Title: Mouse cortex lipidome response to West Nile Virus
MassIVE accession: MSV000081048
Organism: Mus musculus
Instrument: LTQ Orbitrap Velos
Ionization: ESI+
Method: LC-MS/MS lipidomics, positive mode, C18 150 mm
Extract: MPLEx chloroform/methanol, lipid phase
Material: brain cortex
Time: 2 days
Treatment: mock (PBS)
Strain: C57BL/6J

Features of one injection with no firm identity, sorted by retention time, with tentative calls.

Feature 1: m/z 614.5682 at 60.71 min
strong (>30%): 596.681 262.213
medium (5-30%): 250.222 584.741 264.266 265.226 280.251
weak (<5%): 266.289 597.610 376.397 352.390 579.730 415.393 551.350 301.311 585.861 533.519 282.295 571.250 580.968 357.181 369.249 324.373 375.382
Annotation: Tentative composition C37H76NO5+. This scan alone may not settle the call.

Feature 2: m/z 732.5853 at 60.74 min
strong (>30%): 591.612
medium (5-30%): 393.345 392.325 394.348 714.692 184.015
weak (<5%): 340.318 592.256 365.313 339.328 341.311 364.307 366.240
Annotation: Tentative composition C41H83NO7P+. This scan alone may not settle the call.

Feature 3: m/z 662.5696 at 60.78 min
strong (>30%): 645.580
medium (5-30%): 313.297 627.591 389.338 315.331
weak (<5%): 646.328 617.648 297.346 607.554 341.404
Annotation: Tentative composition C41H76NO5+. This scan alone may not settle the call. Much of the strong signal is not assigned to this ion.

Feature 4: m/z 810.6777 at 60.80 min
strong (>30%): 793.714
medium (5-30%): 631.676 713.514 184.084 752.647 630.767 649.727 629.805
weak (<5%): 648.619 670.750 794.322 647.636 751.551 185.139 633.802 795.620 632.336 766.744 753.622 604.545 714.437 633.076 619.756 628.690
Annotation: Tentative composition C48H92NO8+. This scan alone may not settle the call. Much of the strong signal is not assigned to this ion.

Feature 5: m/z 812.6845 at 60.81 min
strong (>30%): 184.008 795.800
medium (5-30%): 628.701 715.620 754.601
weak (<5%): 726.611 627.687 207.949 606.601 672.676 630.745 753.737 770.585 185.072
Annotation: Tentatively the lipid HexCer 42:1;O3 (C48H93NO9, [M+H-H2O]+). The selected precursor is its M+2 isotope peak. Confidence 0.60.

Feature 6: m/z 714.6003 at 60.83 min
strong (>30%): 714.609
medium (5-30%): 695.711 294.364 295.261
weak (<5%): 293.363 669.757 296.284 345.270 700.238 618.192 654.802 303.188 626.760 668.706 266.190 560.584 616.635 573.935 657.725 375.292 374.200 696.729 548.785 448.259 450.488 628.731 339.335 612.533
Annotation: Tentative composition C45H80NO5+. This scan alone may not settle the call.

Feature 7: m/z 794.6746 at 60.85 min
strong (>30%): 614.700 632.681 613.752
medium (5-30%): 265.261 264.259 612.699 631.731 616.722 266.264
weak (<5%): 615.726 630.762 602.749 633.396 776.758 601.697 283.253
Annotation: Tentative composition C48H90NO7+. The selected precursor is its M+2 isotope peak.

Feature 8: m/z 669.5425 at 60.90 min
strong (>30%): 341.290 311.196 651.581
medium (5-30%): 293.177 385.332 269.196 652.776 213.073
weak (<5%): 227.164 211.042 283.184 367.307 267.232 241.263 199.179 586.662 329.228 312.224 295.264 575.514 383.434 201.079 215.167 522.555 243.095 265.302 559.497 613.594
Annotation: Ion formula C43H73O5+; adduct and structure open. This scan alone may not settle the call. Much of the strong signal is not assigned to this ion.
